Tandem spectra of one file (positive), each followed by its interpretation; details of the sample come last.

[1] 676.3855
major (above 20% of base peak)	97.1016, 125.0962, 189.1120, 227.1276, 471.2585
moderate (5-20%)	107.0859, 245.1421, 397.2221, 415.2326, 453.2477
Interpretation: By mass alone: 107.0859 C8H11+, 97.1016 C7H13+. No confident formula. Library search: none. It comes off at 4.9 min.

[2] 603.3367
major (above 20% of base peak)	97.1015 [C7H13+], 125.0962, 153.0909 [C9H13O2+], 189.1120 [C9H17O4+], 227.1275 [C12H19O4+], 397.2216 [C21H33O7+], 415.2321 [C21H35O8+]
moderate (5-20%)	171.1014 [C9H15O3+], 228.1309, 567.3156 [C30H47O10+ loss of 2 H2O]
Interpretation: Tentative composition C30H51O12+. It comes off at 4.9 min.

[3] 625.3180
major (above 20% of base peak)	211.0940 [C9H16NaO4+], 437.2142 [C21H34NaO8+], 625.3188 [C30H50NaO12+ precursor]
moderate (5-20%)	97.1016 [C7H13+], 125.0962, 189.1121 [C9H17O4+], 227.1275 [C12H19O4+], 438.2176
minor (below 5%)	107.0858 [C8H11+], 212.0975
Interpretation: Tentative composition C30H50NaO12+. It comes off at 4.9 min.

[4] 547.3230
major (above 20% of base peak)	85.1017 [C6H13+], 89.0602 [C4H9O2+], 125.0000 [C2H6O4P+], 169.0259 [C4H10O5P+], 547.3166
moderate (5-20%)	98.9845 [H4O4P+], 125.0961, 133.0860 [C6H13O3+], 213.0521 [C6H14O6P+], 257.0781 [C8H18O7P+]
Interpretation: C24H52O11P+; most likely C24H51O11P as [M+H]+. No structure assigned. It comes off at 4.9 min.
Candidates for C24H51O11P [M+H]+, with the chance of each: CCCCCCCCCCOCCOCCOCCOCCOCCOCCOCCOP(=O)(O)O (in silico) (0.14); none of these (0.86)

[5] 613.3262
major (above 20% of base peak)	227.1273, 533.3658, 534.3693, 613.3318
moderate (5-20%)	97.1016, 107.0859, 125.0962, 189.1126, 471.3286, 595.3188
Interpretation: By mass alone: 107.0859 C8H11+, 97.1016 C7H13+. Ranked ion formulas (unconfirmed): C35H50O7P+ 0.36. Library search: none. It comes off at 4.9 min.

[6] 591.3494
major (above 20% of base peak)	85.1017 [C6H13+], 89.0602 [C4H9O2+], 125.0000 [C2H6O4P+], 137.0597 [C8H9O2+], 169.0259 [C4H10O5P+], 227.1275 [C12H19O4+], 247.0598 [C13H11O5+], 591.3535 [C26H56O12P+ precursor]
moderate (5-20%)	125.0962, 189.1124 [C9H17O4+]
Interpretation: C26H56O12P+; most likely C26H55O12P as [M+H]+. No structure assigned. It comes off at 4.9 min.
Candidates for C26H55O12P [M+H]+, with the chance of each: CCCCCCCCCCOCCOCCOCCOCCOCCOCCOCCOCCOP(=O)(O)O (in silico) (0.17); none of these (0.83)

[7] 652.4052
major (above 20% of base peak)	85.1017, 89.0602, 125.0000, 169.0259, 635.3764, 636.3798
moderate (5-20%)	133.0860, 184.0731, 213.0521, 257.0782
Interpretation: Tentative composition C35H58NO10+. The call may need more than this one scan. It comes off at 4.9 min.

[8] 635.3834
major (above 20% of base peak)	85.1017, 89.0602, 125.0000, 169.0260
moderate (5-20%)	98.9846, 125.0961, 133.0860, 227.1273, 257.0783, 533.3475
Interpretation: Tentative composition C31H56NO12+. What was isolated is the M+1 isotope of that ion. It comes off at 4.9 min.

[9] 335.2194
major (above 20% of base peak)	335.2190 [C18H32NaO4+ precursor]
moderate (5-20%)	294.2422
minor (below 5%)	81.0705 [C6H9+], 93.0704 [C7H9+], 95.0859 [C7H11+], 107.0859 [C8H11+], 109.1015 [C8H13+], 121.1014 [C9H13+], 195.0999 [C9H16NaO3+], 277.2149 [C16H30NaO2+ loss of C2H2O2]
Interpretation: The ion is C18H32NaO4+. It comes off at 4.9 min.

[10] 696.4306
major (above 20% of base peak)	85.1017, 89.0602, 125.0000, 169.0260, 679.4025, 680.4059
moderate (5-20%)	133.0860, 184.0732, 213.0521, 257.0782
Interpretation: By mass alone: 133.0860 C6H13O3+, 89.0602 C4H9O2+, 85.1017 C6H13+. No confident formula. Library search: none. It comes off at 4.9 min.

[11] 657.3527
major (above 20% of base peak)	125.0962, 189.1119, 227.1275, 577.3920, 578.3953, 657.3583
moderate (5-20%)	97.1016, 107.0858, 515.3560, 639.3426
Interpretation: Precursor loses H2O to 639.3426. By mass alone: 107.0858 C8H11+, 97.1016 C7H13+. Ranked ion formulas (unconfirmed): C37H54O8P+ 0.42. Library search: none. It comes off at 4.9 min.

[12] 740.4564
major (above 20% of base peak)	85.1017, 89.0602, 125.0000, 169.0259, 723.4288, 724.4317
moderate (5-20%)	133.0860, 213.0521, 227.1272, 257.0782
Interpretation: Precursor loses NH3 to 723.4288. By mass alone: 133.0860 C6H13O3+, 89.0602 C4H9O2+, 85.1017 C6H13+. Ranked ion formulas (unconfirmed): C37H67NNaO12+ 0.33. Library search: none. It comes off at 4.9 min.

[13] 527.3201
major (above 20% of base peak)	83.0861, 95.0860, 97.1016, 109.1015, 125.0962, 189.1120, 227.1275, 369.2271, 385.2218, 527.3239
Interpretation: By mass alone: 109.1015 C8H13+, 97.1016 C7H13+, 95.0860 C7H11+, 83.0861 C6H11+. Ranked ion formulas (unconfirmed): C28H47O9+ 0.44. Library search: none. It comes off at 4.9 min.

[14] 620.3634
major (above 20% of base peak)	97.1016 [C7H13+], 125.0962, 189.1120 [C9H17O4+], 227.1275 [C12H19O4+], 397.2216 [C21H33O7+], 415.2320 [C21H35O8+]
moderate (5-20%)	107.0858 [C8H11+], 153.0908 [C9H13O2+], 245.1380 [C12H21O5+], 585.3253 [C30H49O11+ loss of H2O + NH3]
Interpretation: Tentative composition C30H54NO12+. It comes off at 5.0 min.

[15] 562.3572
major (above 20% of base peak)	83.0861 [C6H11+], 95.0860 [C7H11+], 97.1016 [C7H13+], 109.1015 [C8H13+], 125.0962, 189.1119 [C9H17O4+], 213.1118 [C11H17O4+], 227.1276 [C12H19O4+], 385.2220 [C20H33O7+], 527.3201 [C28H47O9+ loss of H2O + NH3]
Interpretation: Tentative composition C28H52NO10+. It comes off at 5.0 min.

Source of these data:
Listed for the study as a whole: Homo sapiens, environmental samples
Acquired on: Orbitrap (Q-Exactive)
Study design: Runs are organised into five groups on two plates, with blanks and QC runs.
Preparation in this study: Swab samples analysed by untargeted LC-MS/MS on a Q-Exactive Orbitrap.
Material: swab
